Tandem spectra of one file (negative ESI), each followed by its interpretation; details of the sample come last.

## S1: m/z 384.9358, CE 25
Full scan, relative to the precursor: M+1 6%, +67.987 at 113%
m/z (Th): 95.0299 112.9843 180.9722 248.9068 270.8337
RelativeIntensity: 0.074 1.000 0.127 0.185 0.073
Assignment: Reads as salt cluster ion (C6O6F9Na2-). Estimated probability 0.94. Eluted at 3.7 min.

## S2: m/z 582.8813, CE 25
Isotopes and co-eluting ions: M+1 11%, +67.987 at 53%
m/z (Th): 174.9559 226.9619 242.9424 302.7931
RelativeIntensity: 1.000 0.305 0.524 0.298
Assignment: Likely inorganic or metal-containing ion. Estimated probability 0.65. Eluted at 3.7 min.

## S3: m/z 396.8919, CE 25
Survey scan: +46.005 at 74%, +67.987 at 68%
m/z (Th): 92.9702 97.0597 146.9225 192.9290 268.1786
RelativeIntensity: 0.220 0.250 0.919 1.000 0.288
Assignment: Likely inorganic or metal-containing ion. Estimated probability 0.65. Eluted at 3.7 min.

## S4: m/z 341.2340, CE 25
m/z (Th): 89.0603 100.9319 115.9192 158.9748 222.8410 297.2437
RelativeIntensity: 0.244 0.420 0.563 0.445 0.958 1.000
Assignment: Neutral losses: CO2 to 297.2437. No confident formula. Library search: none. The spectrum may be mixed. Eluted at 3.7 min.

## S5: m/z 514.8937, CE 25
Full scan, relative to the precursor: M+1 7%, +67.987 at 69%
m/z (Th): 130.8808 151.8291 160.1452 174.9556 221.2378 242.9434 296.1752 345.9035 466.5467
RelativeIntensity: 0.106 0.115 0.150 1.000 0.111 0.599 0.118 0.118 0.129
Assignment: Likely inorganic or metal-containing ion. Estimated probability 0.65. Eluted at 3.7 min.

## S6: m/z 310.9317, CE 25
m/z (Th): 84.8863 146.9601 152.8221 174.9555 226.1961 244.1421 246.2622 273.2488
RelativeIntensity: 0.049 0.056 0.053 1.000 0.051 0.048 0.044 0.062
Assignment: Likely inorganic or metal-containing ion. Estimated probability 0.65. The spectrum may be mixed. Eluted at 3.7 min.

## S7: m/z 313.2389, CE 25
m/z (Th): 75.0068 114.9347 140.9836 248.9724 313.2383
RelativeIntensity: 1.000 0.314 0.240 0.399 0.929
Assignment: Ion formula probably C18H33O4-. A better scan would help confirm this. Some main peaks are unassigned, so the spectrum may be mixed. Eluted at 3.7 min.

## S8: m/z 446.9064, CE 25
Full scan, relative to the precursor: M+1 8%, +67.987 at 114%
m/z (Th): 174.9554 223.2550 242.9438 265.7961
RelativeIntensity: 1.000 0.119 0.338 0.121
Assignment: Likely inorganic or metal-containing ion. Estimated probability 0.65. Eluted at 3.7 min.

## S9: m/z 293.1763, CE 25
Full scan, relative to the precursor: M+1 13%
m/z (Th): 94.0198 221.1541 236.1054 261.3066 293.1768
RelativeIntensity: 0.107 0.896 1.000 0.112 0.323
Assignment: C17H25O4-; most likely C17H26O4 as [M-H]-. No structure assigned. A better scan would help confirm this. Estimated probability 0.92. Eluted at 3.7 min.
Fragment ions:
  221.1541 = C14H21O2- loss of C3H4O2
  236.1054 = C13H16O4-•
  293.1768 = C17H25O4- (precursor)
Possible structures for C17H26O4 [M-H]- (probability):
  CC(C)(C)C1=CC(O)(CCC(=O)O)C=C(C(C)(C)C)C1=O 0.05
  CCOC(=O)C1=CC(O)(C(C)(C)C)C(=O)C(C(C)(C)C)=C1 0.04
  CCOC(=O)c1cc(O)c(C(C)(C)C)c(C(C)(C)C)c1O (in silico) 0.03
  something else 0.88

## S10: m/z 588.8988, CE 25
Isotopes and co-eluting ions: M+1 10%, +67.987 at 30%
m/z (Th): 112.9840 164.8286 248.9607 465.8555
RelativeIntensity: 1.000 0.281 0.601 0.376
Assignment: Likely inorganic or metal-containing ion. Estimated probability 0.65. Eluted at 3.7 min.

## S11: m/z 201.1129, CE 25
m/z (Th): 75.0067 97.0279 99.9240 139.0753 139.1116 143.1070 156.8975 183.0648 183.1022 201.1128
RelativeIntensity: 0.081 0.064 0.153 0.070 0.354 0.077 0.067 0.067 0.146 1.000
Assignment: Ion formula probably C10H17O4-. A better scan would help confirm this. The spectrum may be mixed. Eluted at 3.7 min.

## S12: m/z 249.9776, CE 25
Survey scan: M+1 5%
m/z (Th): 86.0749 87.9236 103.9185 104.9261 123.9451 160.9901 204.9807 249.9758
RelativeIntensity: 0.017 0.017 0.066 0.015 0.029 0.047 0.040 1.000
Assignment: Likely inorganic or metal-containing ion. Estimated probability 0.80. Eluted at 3.7 min.

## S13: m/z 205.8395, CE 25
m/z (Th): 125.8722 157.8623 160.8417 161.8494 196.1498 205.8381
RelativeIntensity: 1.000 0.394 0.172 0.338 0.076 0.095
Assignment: Likely inorganic or metal-containing ion. Estimated probability 0.80. Eluted at 3.7 min.

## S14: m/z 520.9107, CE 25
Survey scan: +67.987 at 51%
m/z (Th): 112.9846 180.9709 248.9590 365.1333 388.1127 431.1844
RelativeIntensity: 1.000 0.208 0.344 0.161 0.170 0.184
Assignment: Likely inorganic or metal-containing ion. Estimated probability 0.80. Eluted at 3.7 min.

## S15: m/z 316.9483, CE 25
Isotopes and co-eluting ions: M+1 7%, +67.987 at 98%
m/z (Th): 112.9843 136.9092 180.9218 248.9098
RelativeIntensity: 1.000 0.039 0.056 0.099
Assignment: Likely inorganic or metal-containing ion. Estimated probability 0.80. Eluted at 3.7 min.

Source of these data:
Sample origin: Homo sapiens
Mass spectrometer: Thermo Q Exactive Orbitrap
Sample metadata: blank or medium control
Method: negative ion mode
Genotype: control shRNA (shNC)
Strain: RCC4
Material: renal cancer cells
Medium: DMEM with 10% fetal bovine serum
Extract: methanol-chloroform lipid extraction
Study: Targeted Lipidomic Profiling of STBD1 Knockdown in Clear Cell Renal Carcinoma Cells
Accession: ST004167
